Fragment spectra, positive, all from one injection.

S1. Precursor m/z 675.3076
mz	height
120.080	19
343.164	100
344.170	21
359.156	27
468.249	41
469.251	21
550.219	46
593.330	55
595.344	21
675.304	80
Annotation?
By mass alone: 120.080 C8H10N+. Commonly read as 120.080 (phenylalanine immonium), though other structures fit. Formula: undetermined. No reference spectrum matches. RT 252 s.

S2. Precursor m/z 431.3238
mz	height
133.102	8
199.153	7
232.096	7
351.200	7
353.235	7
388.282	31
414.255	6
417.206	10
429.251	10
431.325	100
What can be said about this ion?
Formula: undetermined. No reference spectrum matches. RT 253 s.

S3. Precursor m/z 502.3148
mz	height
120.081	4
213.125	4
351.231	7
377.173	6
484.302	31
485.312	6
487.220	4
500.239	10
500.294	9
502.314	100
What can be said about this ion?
Losses from the precursor: H2O to 484.302. By mass alone: 120.081 C8H10N+. Formula: undetermined. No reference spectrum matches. RT 256 s.

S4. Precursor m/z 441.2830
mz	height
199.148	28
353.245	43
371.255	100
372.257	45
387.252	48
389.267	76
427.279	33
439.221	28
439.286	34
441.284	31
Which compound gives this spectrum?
Best ion formula, uncertain: C24H41O7+. RT 263 s.

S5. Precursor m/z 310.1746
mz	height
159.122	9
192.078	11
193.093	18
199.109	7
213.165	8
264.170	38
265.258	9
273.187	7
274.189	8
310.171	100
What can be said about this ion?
Losses from the precursor: CH2O2 to 264.170. Formula: undetermined. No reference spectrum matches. RT 315 s.

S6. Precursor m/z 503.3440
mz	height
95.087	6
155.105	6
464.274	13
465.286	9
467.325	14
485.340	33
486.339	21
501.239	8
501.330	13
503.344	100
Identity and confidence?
Losses from the precursor: 2 H2O to 467.325. Formula: undetermined. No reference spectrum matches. RT 334 s.

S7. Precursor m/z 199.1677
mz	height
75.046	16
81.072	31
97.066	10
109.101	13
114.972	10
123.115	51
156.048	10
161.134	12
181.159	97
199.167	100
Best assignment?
C12H23O2+; most likely C12H22O2 as [M+H]+. No structure assigned. Confidence 0.87. RT 339 s.
Peaks:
- 199.167 C12H23O2+ (precursor)
- 181.159 C12H21O+ (H2O lost)
- 123.115 C9H15+ (C3H8O2 lost)
- 109.101 C8H13+ (C4H10O2 lost)
- 97.066 C6H9O+ (C6H14O lost)

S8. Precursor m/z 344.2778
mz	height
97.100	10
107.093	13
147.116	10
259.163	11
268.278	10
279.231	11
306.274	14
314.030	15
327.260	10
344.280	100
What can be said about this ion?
Best ion formula, uncertain: C19H38NO4+. RT 440 s.

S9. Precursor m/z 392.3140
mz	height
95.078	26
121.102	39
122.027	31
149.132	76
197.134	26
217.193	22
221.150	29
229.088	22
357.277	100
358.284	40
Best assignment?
Composition C24H42NO3+; not identified further. RT 462 s.

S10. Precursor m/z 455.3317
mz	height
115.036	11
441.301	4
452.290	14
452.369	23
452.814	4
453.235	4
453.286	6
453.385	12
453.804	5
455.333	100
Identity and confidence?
Formula: undetermined. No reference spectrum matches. RT 519 s.

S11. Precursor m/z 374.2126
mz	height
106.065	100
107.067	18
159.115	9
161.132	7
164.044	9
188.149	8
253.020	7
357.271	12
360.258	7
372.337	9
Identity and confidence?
By mass alone: 161.132 C12H17+, 106.065 C7H8N+. Formula: undetermined. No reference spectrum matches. RT 523 s.

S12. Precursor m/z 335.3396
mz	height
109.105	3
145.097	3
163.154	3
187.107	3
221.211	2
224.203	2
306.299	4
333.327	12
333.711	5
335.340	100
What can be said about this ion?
By mass alone: 163.154 C6H19N4O+. Formula: undetermined. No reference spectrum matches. RT 526 s.

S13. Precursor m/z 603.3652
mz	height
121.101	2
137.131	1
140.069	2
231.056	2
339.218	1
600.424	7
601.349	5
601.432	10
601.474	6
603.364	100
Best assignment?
By mass alone: 121.101 C9H13+. Formula: undetermined. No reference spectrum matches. RT 632 s.

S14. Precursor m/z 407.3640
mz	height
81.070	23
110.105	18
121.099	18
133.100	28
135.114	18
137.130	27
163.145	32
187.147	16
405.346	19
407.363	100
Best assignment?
By mass alone: 133.100 C10H13+, 81.070 C6H9+. Formula: undetermined. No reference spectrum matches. RT 660 s.

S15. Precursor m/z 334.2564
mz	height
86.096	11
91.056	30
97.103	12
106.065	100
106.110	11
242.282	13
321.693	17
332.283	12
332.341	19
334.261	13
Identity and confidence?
By mass alone: 106.065 C7H8N+, 86.096 C5H12N+. Ranked ion formulas (unconfirmed): C21H36NS+ 0.34. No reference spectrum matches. RT 723 s.

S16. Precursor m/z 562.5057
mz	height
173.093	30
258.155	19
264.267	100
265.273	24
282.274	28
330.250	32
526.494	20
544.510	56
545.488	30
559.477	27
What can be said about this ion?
Formula: undetermined. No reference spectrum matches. RT 798 s.

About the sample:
Species: Mus musculus
Mass spectrometer: maXis
Preparation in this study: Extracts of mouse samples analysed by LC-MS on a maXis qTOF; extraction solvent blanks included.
This injection: model: STAM; genotype: IgHEL transgenic
Title: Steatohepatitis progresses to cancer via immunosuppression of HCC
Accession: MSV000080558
